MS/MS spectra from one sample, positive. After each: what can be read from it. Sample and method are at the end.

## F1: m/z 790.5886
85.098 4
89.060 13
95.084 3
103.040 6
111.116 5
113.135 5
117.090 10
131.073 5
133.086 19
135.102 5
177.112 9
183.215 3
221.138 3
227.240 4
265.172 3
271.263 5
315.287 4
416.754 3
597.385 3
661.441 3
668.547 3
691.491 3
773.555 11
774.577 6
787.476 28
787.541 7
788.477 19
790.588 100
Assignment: Tentative composition C39H84NO14+. A better scan would help confirm this. tR 6.9 min.

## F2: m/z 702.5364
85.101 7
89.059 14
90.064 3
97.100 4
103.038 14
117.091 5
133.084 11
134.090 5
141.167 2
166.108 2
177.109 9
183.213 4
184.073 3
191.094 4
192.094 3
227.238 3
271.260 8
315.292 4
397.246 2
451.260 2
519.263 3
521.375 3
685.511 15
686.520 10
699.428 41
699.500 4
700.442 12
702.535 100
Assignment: Tentative composition C35H76NO12+. A better scan would help confirm this. tR 6.9 min.

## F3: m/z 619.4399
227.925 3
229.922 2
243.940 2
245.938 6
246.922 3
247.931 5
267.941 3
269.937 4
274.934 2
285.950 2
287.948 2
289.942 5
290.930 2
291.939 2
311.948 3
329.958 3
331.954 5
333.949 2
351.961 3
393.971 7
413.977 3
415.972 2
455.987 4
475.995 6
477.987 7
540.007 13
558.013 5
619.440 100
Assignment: Composition C31H64NaO10+; not identified further. This ion alone may not settle the call. tR 6.9 min.

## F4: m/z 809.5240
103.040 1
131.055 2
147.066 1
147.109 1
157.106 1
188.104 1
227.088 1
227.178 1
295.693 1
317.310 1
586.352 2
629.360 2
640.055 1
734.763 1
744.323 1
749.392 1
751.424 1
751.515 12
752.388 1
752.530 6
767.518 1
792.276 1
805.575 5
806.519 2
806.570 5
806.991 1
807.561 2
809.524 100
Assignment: Tentative composition C39H78NaO15+. A better scan would help confirm this. tR 6.9 min.

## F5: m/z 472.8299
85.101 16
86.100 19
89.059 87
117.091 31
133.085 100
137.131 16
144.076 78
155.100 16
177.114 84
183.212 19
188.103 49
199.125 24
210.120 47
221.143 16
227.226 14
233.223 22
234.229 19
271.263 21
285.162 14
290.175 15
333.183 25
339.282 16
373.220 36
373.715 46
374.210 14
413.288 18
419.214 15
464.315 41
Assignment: Fragments with one fitting formula: 144.076 C5H10N3O2+, 89.059 C4H9O2+, 85.101 C6H13+. Possible markers: 89.059 (polyethylene glycol unit). tR 6.8 min.

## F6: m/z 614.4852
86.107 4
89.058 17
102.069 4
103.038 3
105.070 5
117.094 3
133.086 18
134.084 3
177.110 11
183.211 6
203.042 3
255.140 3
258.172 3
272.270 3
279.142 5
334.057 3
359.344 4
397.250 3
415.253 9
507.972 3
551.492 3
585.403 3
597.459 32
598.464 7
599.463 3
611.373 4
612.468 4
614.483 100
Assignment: Tentative composition C31H68NO10+. A better scan would help confirm this. tR 7.0 min.

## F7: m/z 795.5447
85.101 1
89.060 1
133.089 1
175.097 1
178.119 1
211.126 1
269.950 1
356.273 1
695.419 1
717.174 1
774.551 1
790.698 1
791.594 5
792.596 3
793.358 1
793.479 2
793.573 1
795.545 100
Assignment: Tentative composition C39H80NaO14+. This ion alone may not settle the call. tR 6.9 min.

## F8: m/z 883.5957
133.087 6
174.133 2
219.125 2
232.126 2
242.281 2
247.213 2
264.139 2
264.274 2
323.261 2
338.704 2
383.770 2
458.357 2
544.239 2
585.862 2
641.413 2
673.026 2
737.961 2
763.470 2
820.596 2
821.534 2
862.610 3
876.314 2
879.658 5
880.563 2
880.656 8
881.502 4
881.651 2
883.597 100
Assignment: Tentative composition C43H88NaO16+. This ion alone may not settle the call. tR 6.8 min.

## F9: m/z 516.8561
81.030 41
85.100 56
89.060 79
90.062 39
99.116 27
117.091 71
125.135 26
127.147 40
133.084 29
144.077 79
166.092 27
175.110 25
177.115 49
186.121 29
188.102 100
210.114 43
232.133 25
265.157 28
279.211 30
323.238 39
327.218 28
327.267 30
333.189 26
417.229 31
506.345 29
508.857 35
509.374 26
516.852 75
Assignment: Fragments with one fitting formula: 144.077 C5H10N3O2+, 127.147 C9H19+, 117.091 C6H13O2+, 89.060 C4H9O2+. Possible markers: 89.060 (polyethylene glycol unit). tR 6.8 min.

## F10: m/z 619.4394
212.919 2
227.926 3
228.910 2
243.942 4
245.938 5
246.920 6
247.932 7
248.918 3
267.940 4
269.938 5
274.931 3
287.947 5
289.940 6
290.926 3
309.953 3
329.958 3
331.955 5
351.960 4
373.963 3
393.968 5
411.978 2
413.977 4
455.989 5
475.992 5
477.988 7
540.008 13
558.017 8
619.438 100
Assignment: Composition C31H64NaO10+; not identified further. This ion alone may not settle the call. tR 6.9 min.

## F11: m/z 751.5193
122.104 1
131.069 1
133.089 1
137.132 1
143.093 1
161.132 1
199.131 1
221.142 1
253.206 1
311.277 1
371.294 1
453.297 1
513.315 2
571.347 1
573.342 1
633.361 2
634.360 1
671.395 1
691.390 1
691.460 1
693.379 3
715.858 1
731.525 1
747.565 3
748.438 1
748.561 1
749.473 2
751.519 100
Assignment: Tentative composition C37H76NaO13+. This ion alone may not settle the call. tR 6.9 min.

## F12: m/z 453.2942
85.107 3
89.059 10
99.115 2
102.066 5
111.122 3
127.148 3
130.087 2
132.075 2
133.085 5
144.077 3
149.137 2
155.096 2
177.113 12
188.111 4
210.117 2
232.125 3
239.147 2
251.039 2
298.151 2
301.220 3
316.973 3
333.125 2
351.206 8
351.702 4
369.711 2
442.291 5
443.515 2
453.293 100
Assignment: Fragments with one fitting formula: 133.085 C6H13O3+, 127.148 C9H19+, 102.066 C3H8N3O+. Possible markers: 133.085 (polyethylene glycol unit). tR 6.8 min.

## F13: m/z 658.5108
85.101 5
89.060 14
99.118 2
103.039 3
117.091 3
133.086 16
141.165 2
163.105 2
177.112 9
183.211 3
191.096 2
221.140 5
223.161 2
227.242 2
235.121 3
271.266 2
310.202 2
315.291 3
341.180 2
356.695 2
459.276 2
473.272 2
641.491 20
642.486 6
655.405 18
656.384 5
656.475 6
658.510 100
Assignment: Composition C33H72NO11+; not identified further. tR 6.9 min.

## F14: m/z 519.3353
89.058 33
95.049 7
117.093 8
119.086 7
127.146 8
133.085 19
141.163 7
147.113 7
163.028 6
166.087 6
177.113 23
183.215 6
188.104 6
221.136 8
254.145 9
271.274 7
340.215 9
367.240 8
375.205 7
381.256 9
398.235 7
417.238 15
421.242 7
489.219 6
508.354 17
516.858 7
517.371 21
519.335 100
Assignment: Fragments with one fitting formula: 95.049 C6H7O+. tR 6.8 min.

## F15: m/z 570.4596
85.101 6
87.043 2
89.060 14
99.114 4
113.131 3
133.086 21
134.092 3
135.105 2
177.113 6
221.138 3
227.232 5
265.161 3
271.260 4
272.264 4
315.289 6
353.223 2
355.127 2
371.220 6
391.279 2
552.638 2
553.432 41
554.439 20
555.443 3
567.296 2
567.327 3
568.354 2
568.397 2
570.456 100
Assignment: Tentative composition C29H64NO9+. A better scan would help confirm this. tR 7.0 min.

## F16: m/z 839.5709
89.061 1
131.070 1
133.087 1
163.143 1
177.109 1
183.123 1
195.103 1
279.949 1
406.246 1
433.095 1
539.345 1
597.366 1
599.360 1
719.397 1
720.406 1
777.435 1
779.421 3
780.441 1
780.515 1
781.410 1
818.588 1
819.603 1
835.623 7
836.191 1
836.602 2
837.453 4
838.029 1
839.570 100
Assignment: Tentative composition C41H84NaO15+. This ion alone may not settle the call. tR 6.9 min.

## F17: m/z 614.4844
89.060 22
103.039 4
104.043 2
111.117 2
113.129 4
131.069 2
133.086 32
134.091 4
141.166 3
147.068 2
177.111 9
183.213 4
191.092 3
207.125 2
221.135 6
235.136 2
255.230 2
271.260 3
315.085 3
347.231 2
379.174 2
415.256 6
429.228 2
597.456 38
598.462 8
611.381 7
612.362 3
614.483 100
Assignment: [M+NH4]+ of C31H64O10; a weak lead is CCCCCCCCCCCCCOCCOCCOCCOCCOCCOCCOCCOCCOCCO or something close to it. Likely class: Organooxygen compounds. tR 6.9 min.
Ranked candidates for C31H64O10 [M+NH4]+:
  CCCCCCCCCCCCCOCCOCCOCCOCCOCCOCCOCCOCCOCCO 0.37
  CC(C)CCCCCCCCCCOCCOCCOCCOCCOCCOCCOCCOCCOCCO 0.06
  CCCCCCCCCCC(C)COCCOCCOCCOCCOCCOCCOCCOCCOCCO 0.04
  none of these 0.53
Fragment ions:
  89.060 C4H9O2+
  103.039 C4H7O3+
  111.117 C8H15+
  131.069 C6H11O3+
  133.086 C6H13O3+
  177.111 C8H17O4+
  191.092 C8H15O5+
  597.456 C31H65O10+ (loss of NH3)
  614.483 precursor

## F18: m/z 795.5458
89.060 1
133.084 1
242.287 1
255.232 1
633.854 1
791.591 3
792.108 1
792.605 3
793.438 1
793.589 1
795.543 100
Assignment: Tentative composition C39H80NaO14+. This ion alone may not settle the call. tR 6.9 min.

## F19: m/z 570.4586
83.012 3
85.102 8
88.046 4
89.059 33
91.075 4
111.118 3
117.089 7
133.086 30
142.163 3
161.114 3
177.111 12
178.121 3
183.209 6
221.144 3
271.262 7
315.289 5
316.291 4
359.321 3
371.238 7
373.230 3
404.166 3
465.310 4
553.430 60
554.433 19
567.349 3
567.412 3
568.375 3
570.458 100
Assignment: Likely formula C29H60O9 ([M+NH4]+, ion C29H64NO9+). A better scan would help confirm this. tR 7.0 min.
Fragment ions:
  83.012 C4H3O2+
  85.102 C6H13+
  89.059 C4H9O2+
  91.075 C4H11O2+
  133.086 C6H13O3+
  177.111 C8H17O4+
  271.262 C17H35O2+
  553.430 C29H61O9+ (loss of NH3)
  570.458 precursor

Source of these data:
Species: Homo sapiens
Acquired on: maXis
Study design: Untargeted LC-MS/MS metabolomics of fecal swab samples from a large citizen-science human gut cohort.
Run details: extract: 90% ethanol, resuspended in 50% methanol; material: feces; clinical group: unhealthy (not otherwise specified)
Data set: AmericanGut3K dataset
